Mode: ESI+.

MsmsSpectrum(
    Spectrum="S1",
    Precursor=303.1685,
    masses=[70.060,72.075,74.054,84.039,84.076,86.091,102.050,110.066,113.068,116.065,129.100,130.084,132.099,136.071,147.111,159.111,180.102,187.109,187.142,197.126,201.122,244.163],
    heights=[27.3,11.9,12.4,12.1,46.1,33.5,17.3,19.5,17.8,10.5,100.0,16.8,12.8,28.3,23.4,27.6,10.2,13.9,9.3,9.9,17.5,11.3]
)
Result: No confident formula. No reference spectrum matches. RT = 1.5 min

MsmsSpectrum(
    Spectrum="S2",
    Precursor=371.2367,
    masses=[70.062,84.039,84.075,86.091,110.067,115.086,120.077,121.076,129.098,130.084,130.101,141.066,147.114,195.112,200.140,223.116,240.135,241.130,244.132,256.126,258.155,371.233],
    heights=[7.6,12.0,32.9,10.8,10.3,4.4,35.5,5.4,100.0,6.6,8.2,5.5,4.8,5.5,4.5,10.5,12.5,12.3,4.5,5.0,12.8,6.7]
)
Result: Small ions: 141.066 C6H9N2O2+, 121.076 C7H9N2+. No confident formula. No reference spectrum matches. RT = 2.9 min

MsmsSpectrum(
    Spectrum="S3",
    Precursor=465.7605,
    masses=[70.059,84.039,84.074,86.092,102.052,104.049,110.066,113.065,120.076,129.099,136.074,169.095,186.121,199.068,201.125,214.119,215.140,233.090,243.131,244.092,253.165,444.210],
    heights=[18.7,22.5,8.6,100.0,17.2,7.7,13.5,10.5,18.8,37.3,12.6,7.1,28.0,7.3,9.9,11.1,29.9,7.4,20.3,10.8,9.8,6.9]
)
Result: Small ions: 104.049 C7H6N+. No confident formula. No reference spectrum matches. RT = 3.5 min

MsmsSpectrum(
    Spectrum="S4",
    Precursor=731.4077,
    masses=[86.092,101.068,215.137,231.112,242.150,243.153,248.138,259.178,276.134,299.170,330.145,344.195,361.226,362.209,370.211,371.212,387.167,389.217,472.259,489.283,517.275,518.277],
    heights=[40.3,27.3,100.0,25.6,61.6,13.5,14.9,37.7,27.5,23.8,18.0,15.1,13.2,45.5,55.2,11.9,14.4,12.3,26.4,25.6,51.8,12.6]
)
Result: Fragment formulas: 276.134 C14H18N3O3+, 242.150 C11H20N3O3+. Likely formula C35H54N8O9 ([M+H]+, ion C35H55N8O9+). RT = 4.5 min

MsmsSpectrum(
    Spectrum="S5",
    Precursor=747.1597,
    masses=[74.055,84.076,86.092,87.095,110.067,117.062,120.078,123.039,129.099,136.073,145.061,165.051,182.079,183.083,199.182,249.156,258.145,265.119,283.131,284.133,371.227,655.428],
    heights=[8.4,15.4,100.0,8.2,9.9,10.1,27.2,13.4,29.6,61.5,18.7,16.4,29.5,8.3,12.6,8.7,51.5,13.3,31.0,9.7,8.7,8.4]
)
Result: Small ions: 145.061 C5H9N2O3+. No confident formula. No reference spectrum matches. RT = 6.1 min

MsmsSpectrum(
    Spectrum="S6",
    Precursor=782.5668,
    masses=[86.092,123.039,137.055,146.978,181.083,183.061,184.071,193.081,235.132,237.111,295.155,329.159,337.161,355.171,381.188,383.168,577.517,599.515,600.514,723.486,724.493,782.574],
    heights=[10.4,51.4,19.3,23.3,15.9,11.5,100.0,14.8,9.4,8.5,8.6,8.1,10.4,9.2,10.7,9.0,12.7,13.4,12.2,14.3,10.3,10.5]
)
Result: Best ion formula, uncertain: C44H81NO8P+. This scan alone may not settle the call. RT = 13.9 min

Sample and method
Species: Homo sapiens
Acquired on: maXis
Preparation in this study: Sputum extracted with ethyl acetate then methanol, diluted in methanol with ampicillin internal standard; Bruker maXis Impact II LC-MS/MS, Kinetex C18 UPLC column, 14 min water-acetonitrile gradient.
Clinical group: cystic fibrosis
Material: sputum
Extract: ethyl acetate and methanol
Method: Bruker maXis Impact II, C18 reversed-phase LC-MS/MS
Dataset: Longitudinal CF Sputum Samples
